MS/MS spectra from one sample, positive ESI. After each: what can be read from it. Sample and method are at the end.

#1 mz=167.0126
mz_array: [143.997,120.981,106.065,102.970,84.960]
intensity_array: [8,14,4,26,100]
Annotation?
Reads as inorganic or metal-containing ion. (p = 0.80). RT 3.5 min.

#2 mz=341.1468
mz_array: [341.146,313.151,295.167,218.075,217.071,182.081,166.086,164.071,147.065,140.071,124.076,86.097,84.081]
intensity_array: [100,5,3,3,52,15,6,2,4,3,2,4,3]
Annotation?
Ion formula probably C17H22N2NaO4+. (p = 0.53). RT 3.5 min.
Peak assignments: m/z 341.146 C17H22N2NaO4+ precursor; m/z 313.151 C16H22N2NaO3+ (loss of CO); m/z 217.071 C10H12NNaO3+•; m/z 182.081 C9H12NO3+; m/z 166.086 C9H12NO2+; m/z 164.071 C9H10NO2+; m/z 147.065 C6H11O4+; m/z 140.071 C7H10NO2+; m/z 124.076 C7H10NO+; m/z 86.097 C5H12N+; m/z 84.081 C5H10N+

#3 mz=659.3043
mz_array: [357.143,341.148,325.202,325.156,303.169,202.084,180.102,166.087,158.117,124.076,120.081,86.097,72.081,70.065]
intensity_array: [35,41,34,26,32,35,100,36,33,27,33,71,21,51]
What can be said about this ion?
Ion formula probably C34H44N4NaO8+. This ion alone may not settle the call. (p = 0.70). RT 3.6 min.
Peak assignments: m/z 202.084 C10H13NNaO2+; m/z 180.102 C10H14NO2+; m/z 166.087 C9H12NO2+; m/z 158.117 C8H16NO2+; m/z 124.076 C7H10NO+; m/z 120.081 C8H10N+; m/z 86.097 C5H12N+; m/z 72.081 C4H10N+; m/z 70.065 C4H8N+

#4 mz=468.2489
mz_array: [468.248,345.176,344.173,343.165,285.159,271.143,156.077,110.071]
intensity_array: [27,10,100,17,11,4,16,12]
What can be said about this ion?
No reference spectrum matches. Ranked ion formulas (unconfirmed): C26H34N3O5+, score 0.78. If right, neutral C26H33N3O5, [M+H]+. If C26H34N3O5+: assigned ions: 343.165 C19H23N2O4+, 285.159 C17H21N2O2+, 271.143 C16H19N2O2+, 156.077 C6H10N3O2+, 110.071 C5H8N3+. RT 3.6 min.

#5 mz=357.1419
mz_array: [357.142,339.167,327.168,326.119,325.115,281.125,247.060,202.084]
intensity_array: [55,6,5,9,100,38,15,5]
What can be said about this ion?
Likely formula C17H22N2O5 ([M+Na]+, ion C17H22N2NaO5+). (p = 0.77). RT 3.6 min.
Peak assignments: m/z 357.142 C17H22N2NaO5+ precursor; m/z 325.115 C16H18N2NaO4+ (loss of CH4O); m/z 281.125 C15H18N2NaO2+ (loss of C2H4O3); m/z 247.060 C13H11O5+; m/z 202.084 C10H13NNaO2+

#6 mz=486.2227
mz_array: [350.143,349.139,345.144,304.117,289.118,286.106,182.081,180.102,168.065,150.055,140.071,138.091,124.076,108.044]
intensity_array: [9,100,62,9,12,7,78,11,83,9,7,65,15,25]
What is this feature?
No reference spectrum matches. Ranked ion formulas (unconfirmed): C25H32N3O7+, score 0.21. Low-mass fragments fit 168.065 C8H10NO3+, 140.071 C7H10NO2+, 138.091 C8H12NO+, 124.076 C7H10NO+, 108.044 C6H6NO+. RT 3.6 min.

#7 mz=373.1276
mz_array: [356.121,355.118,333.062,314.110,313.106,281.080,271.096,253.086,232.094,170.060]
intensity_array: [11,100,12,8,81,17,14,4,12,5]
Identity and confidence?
Likely formula C20H20O7 ([M+H]+, ion C20H21O7+). (p = 0.87). RT 3.6 min.
Peak assignments: m/z 355.118 C20H19O6+ (loss of H2O); m/z 313.106 C18H17O5+ (loss of C2H4O2); m/z 281.080 C17H13O4+ (loss of C3H8O3); m/z 271.096 C16H15O4+; m/z 253.086 C16H13O3+

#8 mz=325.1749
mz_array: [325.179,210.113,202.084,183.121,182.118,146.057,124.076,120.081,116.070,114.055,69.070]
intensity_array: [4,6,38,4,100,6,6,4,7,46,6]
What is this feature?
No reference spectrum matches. Ranked ion formulas (unconfirmed): C16H25N2O5+, score 0.77. If right, neutral C16H24N2O5, [M+H]+. If C16H25N2O5+: main product ions: 210.113 C11H16NO3+, 182.118 C10H16NO2+, 124.076 C7H10NO+, 120.081 C8H10N+, 116.070 C5H10NO2+, 114.055 C5H8NO2+, 69.070 C5H9+. RT 3.6 min.

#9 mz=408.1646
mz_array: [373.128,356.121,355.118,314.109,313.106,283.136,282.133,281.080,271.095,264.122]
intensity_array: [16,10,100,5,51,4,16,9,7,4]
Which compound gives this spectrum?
Tentatively COc1cc(CCC(=O)O)cc(-c2cc(CCC(=O)O)cc(OC)c2O)c1O (C20H22O8, [M+NH4]+). (p = 0.63). RT 3.6 min.
Peak assignments: m/z 373.128 C20H21O7+ (loss of H2O + NH3); m/z 355.118 C20H19O6+ (loss of 2 H2O + NH3); m/z 313.106 C18H17O5+ (loss of C2H9NO3); m/z 282.133 C14H20NO5+; m/z 281.080 C17H13O4+; m/z 271.095 C16H15O4+; m/z 264.122 C14H18NO4+
Ranked candidates for C20H22O8 [M+NH4]+: COc1cc(CCC(=O)O)cc(-c2cc(CCC(=O)O)cc(OC)c2O)c1O: 63%; something else: 37%

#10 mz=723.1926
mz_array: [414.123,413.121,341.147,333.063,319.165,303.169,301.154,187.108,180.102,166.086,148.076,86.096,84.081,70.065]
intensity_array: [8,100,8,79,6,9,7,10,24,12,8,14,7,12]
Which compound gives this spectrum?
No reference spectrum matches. No confident formula. Low-mass fragments fit 86.096 C5H12N+, 84.081 C5H10N+, 70.065 C4H8N+. RT 3.6 min.

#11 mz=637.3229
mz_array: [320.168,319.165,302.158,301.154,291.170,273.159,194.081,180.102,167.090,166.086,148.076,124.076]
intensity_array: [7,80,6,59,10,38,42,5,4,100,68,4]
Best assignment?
Ion formula probably C34H45N4O8+. (p = 0.51). RT 3.6 min.
Peak assignments: m/z 319.165 C17H23N2O4+; m/z 301.154 C17H21N2O3+; m/z 291.170 C16H23N2O3+; m/z 273.159 C16H21N2O2+; m/z 194.081 C10H12NO3+; m/z 180.102 C10H14NO2+; m/z 166.086 C9H12NO2+; m/z 148.076 C9H10NO+; m/z 124.076 C7H10NO+

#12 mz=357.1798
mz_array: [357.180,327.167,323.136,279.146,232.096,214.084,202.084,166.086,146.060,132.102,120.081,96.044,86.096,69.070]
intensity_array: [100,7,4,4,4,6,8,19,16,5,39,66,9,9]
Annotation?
Likely formula C20H24N2O4 ([M+H]+, ion C20H25N2O4+). (p = 0.83). RT 3.6 min.
Peak assignments: m/z 357.180 C20H25N2O4+ precursor; m/z 232.096 C13H14NO3+; m/z 166.086 C9H12NO2+; m/z 146.060 C9H8NO+; m/z 132.102 C6H14NO2+; m/z 120.081 C8H10N+; m/z 96.044 C5H6NO+; m/z 86.096 C5H12N+; m/z 69.070 C5H9+

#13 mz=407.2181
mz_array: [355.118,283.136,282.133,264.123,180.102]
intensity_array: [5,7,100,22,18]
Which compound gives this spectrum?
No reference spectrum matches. Ranked ion formulas (unconfirmed): C21H31N2O6+, score 0.18. RT 3.7 min.

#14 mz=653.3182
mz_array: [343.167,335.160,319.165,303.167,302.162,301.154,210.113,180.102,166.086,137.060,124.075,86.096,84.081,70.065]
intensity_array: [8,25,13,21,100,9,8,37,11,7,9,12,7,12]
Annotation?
Ion formula probably C35H41N8O5+. (p = 0.53). RT 3.7 min.
Peak assignments: m/z 302.162 C15H20N5O2+; m/z 301.154 C17H21N2O3+; m/z 210.113 C11H16NO3+; m/z 180.102 C10H14NO2+; m/z 166.086 C9H12NO2+; m/z 137.060 C8H9O2+; m/z 124.075 C7H10NO+; m/z 86.096 C5H12N+; m/z 84.081 C5H10N+; m/z 70.065 C4H8N+

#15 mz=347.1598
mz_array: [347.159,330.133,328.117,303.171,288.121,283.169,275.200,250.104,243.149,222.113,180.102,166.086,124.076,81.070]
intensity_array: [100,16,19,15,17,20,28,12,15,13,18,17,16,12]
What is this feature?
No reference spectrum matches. No confident formula. Mass differences fit NH3 to 330.133, CO2 to 303.171. Low-mass fragments fit 81.070 C6H9+. RT 3.7 min.

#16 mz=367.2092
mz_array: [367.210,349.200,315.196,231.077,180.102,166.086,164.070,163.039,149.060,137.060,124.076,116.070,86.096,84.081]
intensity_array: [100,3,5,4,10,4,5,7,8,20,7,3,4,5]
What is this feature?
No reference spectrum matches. No confident formula. Mass differences fit H2O to 349.200. Low-mass fragments fit 116.070 C5H10NO2+, 86.096 C5H12N+, 84.081 C5H10N+. RT 3.7 min.

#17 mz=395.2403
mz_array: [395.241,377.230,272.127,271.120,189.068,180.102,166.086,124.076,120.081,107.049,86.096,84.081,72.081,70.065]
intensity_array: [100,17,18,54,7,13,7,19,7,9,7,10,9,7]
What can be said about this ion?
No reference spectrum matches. No confident formula. Mass differences fit H2O to 377.230. Low-mass fragments fit 124.076 C7H10NO+, 120.081 C8H10N+, 107.049 C7H7O+, 86.096 C5H12N+, 84.081 C5H10N+, 72.081 C4H10N+, 70.065 C4H8N+. RT 3.7 min.

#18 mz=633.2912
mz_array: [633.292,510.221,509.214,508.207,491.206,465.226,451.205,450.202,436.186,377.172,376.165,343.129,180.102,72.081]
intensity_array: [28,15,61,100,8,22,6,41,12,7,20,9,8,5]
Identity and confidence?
Ion formula probably C34H41N4O8+. (p = 0.59). RT 3.8 min.
Peak assignments: m/z 633.292 C34H41N4O8+ precursor; m/z 510.221 C27H32N3O7+; m/z 509.214 C29H33O8+; m/z 508.207 C27H30N3O7+; m/z 491.206 C29H31O7+; m/z 450.202 C25H28N3O5+; m/z 436.186 C24H26N3O5+; m/z 377.172 C19H25N2O6+; m/z 376.165 C22H22N3O3+; m/z 343.129 C18H19N2O5+; m/z 180.102 C10H14NO2+; m/z 72.081 C4H10N+

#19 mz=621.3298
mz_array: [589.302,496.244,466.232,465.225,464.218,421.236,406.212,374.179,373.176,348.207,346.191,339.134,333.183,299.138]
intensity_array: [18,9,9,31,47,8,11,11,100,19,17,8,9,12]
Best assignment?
Ion formula probably C34H45N4O7+. (p = 0.74). RT 3.8 min.
Peak assignments: m/z 589.302 C33H41N4O6+ (loss of CH4O); m/z 496.244 C27H34N3O6+; m/z 466.232 C26H32N3O5+; m/z 464.218 C26H30N3O5+; m/z 421.236 C27H33O4+; m/z 406.212 C24H28N3O3+; m/z 373.176 C20H25N2O5+; m/z 348.207 C22H26N3O+; m/z 346.191 C22H24N3O+; m/z 339.134 C19H19N2O4+; m/z 299.138 C17H19N2O3+

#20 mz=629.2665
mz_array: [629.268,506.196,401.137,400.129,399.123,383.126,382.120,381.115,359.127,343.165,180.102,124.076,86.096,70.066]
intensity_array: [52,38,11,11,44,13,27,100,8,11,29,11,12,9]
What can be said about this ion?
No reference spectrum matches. No confident formula. Low-mass fragments fit 124.076 C7H10NO+, 86.096 C5H12N+, 70.066 C4H8N+. RT 3.8 min.

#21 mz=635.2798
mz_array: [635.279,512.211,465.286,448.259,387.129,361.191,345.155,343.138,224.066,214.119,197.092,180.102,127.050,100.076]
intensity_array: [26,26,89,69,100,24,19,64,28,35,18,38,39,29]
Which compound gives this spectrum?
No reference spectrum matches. No confident formula. Low-mass fragments fit 127.050 C5H7N2O2+, 100.076 C5H10NO+. RT 3.9 min.

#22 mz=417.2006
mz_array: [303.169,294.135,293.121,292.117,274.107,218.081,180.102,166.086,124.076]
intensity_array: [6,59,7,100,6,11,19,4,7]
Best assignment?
Reads as metal adduct ion. (p = 0.56). RT 3.9 min.

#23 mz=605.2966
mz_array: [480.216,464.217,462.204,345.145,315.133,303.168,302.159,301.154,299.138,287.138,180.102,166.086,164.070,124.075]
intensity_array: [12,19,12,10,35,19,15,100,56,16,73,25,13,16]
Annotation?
Likely formula C33H40N4O7 ([M+H]+, ion C33H41N4O7+). (p = 0.76). RT 3.9 min.
Peak assignments: m/z 480.216 C31H30NO4+; m/z 464.217 C26H30N3O5+; m/z 345.145 C18H21N2O5+; m/z 315.133 C17H19N2O4+; m/z 301.154 C17H21N2O3+; m/z 299.138 C17H19N2O3+; m/z 287.138 C16H19N2O3+; m/z 180.102 C10H14NO2+; m/z 166.086 C9H12NO2+; m/z 164.070 C9H10NO2+; m/z 124.075 C7H10NO+

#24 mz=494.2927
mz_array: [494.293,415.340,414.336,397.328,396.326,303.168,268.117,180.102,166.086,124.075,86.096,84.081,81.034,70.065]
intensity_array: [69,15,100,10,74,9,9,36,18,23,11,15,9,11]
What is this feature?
Ion formula probably C27H44NO5S+. This scan alone may not settle the call. (p = 0.75). RT 3.9 min.
Peak assignments: m/z 494.293 C27H44NO5S+ precursor; m/z 414.336 C27H44NO2+ (loss of SO3); m/z 396.326 C27H42NO+ (loss of H2O4S); m/z 268.117 C13H18NO5+; m/z 180.102 C10H14NO2+; m/z 166.086 C9H12NO2+; m/z 124.075 C7H10NO+; m/z 86.096 C5H12N+; m/z 84.081 C5H10N+; m/z 81.034 C5H5O+; m/z 70.065 C4H8N+

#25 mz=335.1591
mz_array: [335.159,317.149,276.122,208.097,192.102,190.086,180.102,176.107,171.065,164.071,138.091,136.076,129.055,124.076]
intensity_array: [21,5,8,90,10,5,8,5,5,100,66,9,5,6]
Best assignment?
Likely formula C17H22N2O5 ([M+H]+, ion C17H23N2O5+). (p = 0.80). RT 3.9 min.
Peak assignments: m/z 335.159 C17H23N2O5+ precursor; m/z 317.149 C17H21N2O4+ (loss of H2O); m/z 276.122 C15H18NO4+ (loss of C2H5NO); m/z 208.097 C11H14NO3+; m/z 192.102 C11H14NO2+; m/z 190.086 C11H12NO2+; m/z 180.102 C10H14NO2+; m/z 176.107 C11H14NO+; m/z 171.065 C8H11O4+; m/z 164.071 C9H10NO2+; m/z 138.091 C8H12NO+; m/z 136.076 C8H10NO+; m/z 129.055 C6H9O3+; m/z 124.076 C7H10NO+

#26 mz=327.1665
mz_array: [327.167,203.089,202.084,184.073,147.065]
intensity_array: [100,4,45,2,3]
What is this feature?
Ion formula probably C17H24N2NaO3+. (p = 0.69). RT 3.9 min.
Peak assignments: m/z 327.167 C17H24N2NaO3+ precursor; m/z 202.084 C10H13NNaO2+; m/z 184.073 C10H11NNaO+

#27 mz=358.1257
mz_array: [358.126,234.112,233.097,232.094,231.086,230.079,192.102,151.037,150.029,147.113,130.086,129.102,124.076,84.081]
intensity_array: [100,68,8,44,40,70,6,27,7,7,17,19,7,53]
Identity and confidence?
Ion formula probably C17H21NNaO6+. This ion alone may not settle the call. (p = 0.75). RT 4.0 min.
Peak assignments: m/z 358.126 C17H21NNaO6+ precursor; m/z 234.112 C13H16NO3+; m/z 232.094 C11H15NNaO3+; m/z 231.086 C10H15O6+; m/z 230.079 C11H13NNaO3+; m/z 192.102 C11H14NO2+; m/z 151.037 C6H8NaO3+; m/z 130.086 C6H12NO2+; m/z 124.076 C7H10NO+; m/z 84.081 C5H10N+

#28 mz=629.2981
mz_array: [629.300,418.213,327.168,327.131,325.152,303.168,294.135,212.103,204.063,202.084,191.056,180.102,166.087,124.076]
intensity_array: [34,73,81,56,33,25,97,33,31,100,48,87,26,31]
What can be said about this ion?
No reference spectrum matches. No confident formula. Low-mass fragments fit 124.076 C7H10NO+. RT 4.0 min.

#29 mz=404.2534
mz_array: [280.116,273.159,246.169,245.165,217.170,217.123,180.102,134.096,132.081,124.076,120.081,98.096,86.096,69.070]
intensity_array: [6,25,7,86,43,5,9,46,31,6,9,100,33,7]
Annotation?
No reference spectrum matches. Ranked ion formulas (unconfirmed): C22H34N3O4+, score 0.45. Low-mass fragments fit 134.096 C9H12N+, 132.081 C9H10N+, 124.076 C7H10NO+, 120.081 C8H10N+, 98.096 C6H12N+, 86.096 C5H12N+, 69.070 C5H9+. RT 4.0 min.

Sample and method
Organism: Homo sapiens
Acquired on: Q Exactive
Treatment: stored dry (no buffer)
Method: C18 RP UHPLC positive, Q Exactive
Material: stool
Data set: Neurogerm Core buffer-stored samples.
Repository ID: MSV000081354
